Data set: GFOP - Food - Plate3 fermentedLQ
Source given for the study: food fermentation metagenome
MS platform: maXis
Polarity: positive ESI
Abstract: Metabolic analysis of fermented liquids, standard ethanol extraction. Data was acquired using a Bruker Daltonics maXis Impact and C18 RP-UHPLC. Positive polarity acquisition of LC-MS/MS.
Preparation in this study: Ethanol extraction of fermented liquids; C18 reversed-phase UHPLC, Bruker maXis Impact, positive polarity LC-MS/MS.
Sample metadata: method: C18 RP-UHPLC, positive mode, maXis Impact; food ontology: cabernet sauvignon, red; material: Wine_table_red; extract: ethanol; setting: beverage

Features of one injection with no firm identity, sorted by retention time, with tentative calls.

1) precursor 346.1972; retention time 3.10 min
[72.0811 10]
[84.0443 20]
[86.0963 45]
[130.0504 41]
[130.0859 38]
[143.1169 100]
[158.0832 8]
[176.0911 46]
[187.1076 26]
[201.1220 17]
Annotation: Best ion formula, uncertain: C15H28N3O6+.
Annotated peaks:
- 72.0811 C4H10N+
- 84.0443 C4H6NO+
- 86.0963 C5H12N+
- 130.0504 C5H8NO3+
- 130.0859 C6H12NO2+
- 143.1169 C7H15N2O+
- 176.0911 C7H14NO4+
- 187.1076 C8H15N2O3+

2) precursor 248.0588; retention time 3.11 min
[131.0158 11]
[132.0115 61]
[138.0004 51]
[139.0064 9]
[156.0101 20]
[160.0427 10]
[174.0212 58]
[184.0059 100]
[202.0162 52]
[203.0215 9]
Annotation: Ion C9H14NO5S+, likely [M+H]+ of C9H13NO5S; structure open.
Annotated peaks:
- 131.0158 C5H7O2S+
- 132.0115 C4H6NO2S+
- 138.0004 C6H4NOS+
- 160.0427 C6H10NO2S+ loss of C3H4O3
- 174.0212 C6H8NO3S+ loss of C3H6O2
- 184.0059 C7H6NO3S+ loss of C2H8O2
- 202.0162 C7H8NO4S+ loss of C2H6O

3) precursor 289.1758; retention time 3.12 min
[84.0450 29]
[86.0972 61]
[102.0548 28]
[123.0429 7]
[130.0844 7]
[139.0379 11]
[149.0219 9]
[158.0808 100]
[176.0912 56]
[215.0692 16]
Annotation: Best ion formula, uncertain: C13H25N2O5+. The call may need more than this one scan.
Annotated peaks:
- 84.0450 C4H6NO+
- 86.0972 C5H12N+
- 102.0548 C4H8NO2+
- 123.0429 C7H7O2+
- 139.0379 C7H7O3+
- 158.0808 C7H12NO3+
- 176.0912 C7H14NO4+

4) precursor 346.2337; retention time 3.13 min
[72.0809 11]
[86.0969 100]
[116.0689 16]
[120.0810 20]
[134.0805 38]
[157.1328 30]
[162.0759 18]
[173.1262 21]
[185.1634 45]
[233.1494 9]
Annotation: Ion C16H32N3O5+, likely [M+H]+ of C16H31N3O5; structure open.
Annotated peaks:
- 72.0809 C4H10N+
- 86.0969 C5H12N+
- 120.0810 C8H10N+
- 134.0805 C5H12NO3+
- 157.1328 C8H17N2O+
- 162.0759 C6H12NO4+
- 233.1494 C10H21N2O4+

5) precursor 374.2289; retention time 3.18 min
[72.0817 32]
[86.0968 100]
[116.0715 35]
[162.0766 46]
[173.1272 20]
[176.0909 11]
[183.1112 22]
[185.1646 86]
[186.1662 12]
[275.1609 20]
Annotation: Ion C17H32N3O6+, likely [M+H]+ of C17H31N3O6; structure open.
Annotated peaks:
- 86.0968 C5H12N+
- 162.0766 C6H12NO4+
- 176.0909 C7H14NO4+
- 185.1646 C10H21N2O+

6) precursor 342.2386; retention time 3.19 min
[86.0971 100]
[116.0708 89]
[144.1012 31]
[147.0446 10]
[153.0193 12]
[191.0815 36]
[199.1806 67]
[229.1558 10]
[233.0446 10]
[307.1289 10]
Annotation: Tentatively Ile-Ile-Pro, CCC(C)C(N)C(=O)NC(C(=O)N1CCCC1C(=O)O)C(C)CC or a related isomer (C17H31N3O4, [M+H]+). This scan alone may not settle the call.
Annotated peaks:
- 86.0971 C5H12N+
- 116.0708 C5H10NO2+
- 144.1012 C7H14NO2+
- 147.0446 C9H7O2+
- 199.1806 C11H23N2O+
Ranked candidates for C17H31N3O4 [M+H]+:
- 0.06 Ile-Ile-Pro, CCC(C)C(N)C(=O)NC(C(=O)N1CCCC1C(=O)O)C(C)CC
- 0.04 Ile-Leu-Pro, CCC(C)C(N)C(=O)NC(CC(C)C)C(=O)N1CCCC1C(=O)O
- 0.90 none of these

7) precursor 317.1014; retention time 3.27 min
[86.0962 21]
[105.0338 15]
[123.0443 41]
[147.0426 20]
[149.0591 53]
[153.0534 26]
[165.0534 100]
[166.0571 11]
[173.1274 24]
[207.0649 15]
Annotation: Fragments with one fitting formula: 123.0443 C7H7O2+, 86.0962 C5H12N+. Often a marker: 86.0962 (leucine or isoleucine immonium); isomers are possible. Formula: undetermined. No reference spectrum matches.

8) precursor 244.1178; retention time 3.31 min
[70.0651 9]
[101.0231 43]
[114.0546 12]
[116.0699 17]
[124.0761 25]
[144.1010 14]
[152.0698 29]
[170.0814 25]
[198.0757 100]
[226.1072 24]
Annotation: Tentatively 1-(4-ethoxy-4-oxobutanoyl)pyrrolidine-2-carboxylic acid, CCOC(=O)CCC(=O)N1CCCC1C(=O)O (C11H17NO5, [M+H]+). Class: Carboxylic acids and derivatives.
Annotated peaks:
- 70.0651 C4H8N+
- 101.0231 C4H5O3+
- 114.0546 C5H8NO2+
- 116.0699 C5H10NO2+
- 124.0761 C7H10NO+
- 144.1010 C7H14NO2+
- 152.0698 C8H10NO2+ loss of C3H8O3
- 170.0814 C8H12NO3+ loss of C3H6O2
- 198.0757 C9H12NO4+ loss of C2H6O
- 226.1072 C11H16NO4+ loss of H2O
Ranked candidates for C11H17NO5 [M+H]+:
- 0.61 1-(4-ethoxy-4-oxobutanoyl)pyrrolidine-2-carboxylic acid, CCOC(=O)CCC(=O)N1CCCC1C(=O)O
- 0.06 4-(2-ethoxycarbonylpyrrolidin-1-yl)-4-oxobutanoic acid, CCOC(=O)C1CCCN1C(=O)CCC(=O)O
- 0.33 none of these

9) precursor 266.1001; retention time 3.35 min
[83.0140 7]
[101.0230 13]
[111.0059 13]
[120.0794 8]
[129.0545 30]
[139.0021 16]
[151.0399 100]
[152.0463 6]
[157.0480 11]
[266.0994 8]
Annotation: Tentatively 1-(4-ethoxy-4-oxobutanoyl)pyrrolidine-2-carboxylic acid, CCOC(=O)CCC(=O)N1CCCC1C(=O)O (C11H17NO5, [M+Na]+). Class: Carboxylic acids and derivatives. This ion alone may not settle the call.
Annotated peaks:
- 101.0230 C4H5O3+
- 111.0059 C3H4NaO3+
- 129.0545 C6H9O3+
- 266.0994 precursor

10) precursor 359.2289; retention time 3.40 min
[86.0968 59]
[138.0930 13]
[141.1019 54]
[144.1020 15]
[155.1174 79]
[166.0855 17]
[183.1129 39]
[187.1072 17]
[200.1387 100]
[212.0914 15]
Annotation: Tentatively Asn-Ile-Leu, CCC(C)C(NC(=O)C(N)CC(N)=O)C(=O)NC(CC(C)C)C(=O)O or a related isomer (C16H30N4O5, [M+H]+). Class: Polypeptides.
Annotated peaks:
- 86.0968 C5H12N+
- 141.1019 C7H13N2O+
- 144.1020 C7H14NO2+
- 155.1174 C8H15N2O+
- 166.0855 C9H12NO2+
- 183.1129 C9H15N2O2+
- 187.1072 C8H15N2O3+
- 200.1387 C9H18N3O2+
- 212.0914 C10H14NO4+

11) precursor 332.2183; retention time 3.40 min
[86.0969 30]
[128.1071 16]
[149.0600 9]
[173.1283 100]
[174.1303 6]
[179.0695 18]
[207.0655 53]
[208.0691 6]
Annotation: Ion C15H30N3O5+, likely [M+H]+ of C15H29N3O5; structure open. This scan alone may not settle the call.
Annotated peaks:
- 86.0969 C5H12N+
- 128.1071 C7H14NO+
- 149.0600 C9H9O2+
- 173.1283 C8H17N2O2+
- 179.0695 C10H11O3+
Ranked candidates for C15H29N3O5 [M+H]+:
- 0.08 Thr-Val-Ile, CCC(C)C(NC(=O)C(NC(=O)C(N)C(C)O)C(C)C)C(=O)O
- 0.04 Thr-Val-Leu, CC(C)CC(NC(=O)C(NC(=O)C(N)C(C)O)C(C)C)C(=O)O
- 0.88 none of these

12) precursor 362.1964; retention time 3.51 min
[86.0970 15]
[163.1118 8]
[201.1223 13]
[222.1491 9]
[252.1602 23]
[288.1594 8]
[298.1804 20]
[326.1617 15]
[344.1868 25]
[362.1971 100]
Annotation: Ion C20H28NO5+, likely [M+H]+ of C20H27NO5; structure open.

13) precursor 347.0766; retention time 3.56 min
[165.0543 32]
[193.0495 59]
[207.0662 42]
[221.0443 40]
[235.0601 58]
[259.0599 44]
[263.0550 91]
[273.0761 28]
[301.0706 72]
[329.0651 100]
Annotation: Precursor loses H2O to 329.0651, CH2O2 to 301.0706, C2H2O3 to 273.0761. Formula: undetermined. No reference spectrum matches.

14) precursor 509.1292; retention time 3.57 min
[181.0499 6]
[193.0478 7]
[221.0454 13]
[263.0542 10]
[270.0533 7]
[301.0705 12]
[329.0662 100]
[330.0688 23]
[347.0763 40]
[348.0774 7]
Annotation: Ion C23H25O13+, likely [M+H]+ of C23H24O13; structure open.
Annotated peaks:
- 181.0499 C9H9O4+
- 263.0542 C13H11O6+
- 301.0705 C16H13O6+
- 329.0662 C17H13O7+
- 347.0763 C17H15O8+

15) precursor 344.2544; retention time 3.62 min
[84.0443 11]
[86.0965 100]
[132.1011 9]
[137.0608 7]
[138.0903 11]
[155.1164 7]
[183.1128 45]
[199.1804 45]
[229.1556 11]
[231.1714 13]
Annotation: Ion C17H34N3O4+, likely [M+H]+ of C17H33N3O4; structure open.
Annotated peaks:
- 84.0443 C4H6NO+
- 86.0965 C5H12N+
- 132.1011 C6H14NO2+
- 138.0903 C8H12NO+
- 183.1128 C9H15N2O2+
- 199.1804 C11H23N2O+
Ranked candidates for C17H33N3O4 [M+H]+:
- 0.10 Leu-Leu-Val, CC(C)CC(N)C(=O)NC(CC(C)C)C(=O)NC(C(=O)O)C(C)C
- 0.05 Leu-Val-Ile, CCC(C)C(NC(=O)C(NC(=O)C(N)CC(C)C)C(C)C)C(=O)O
- 0.85 none of these
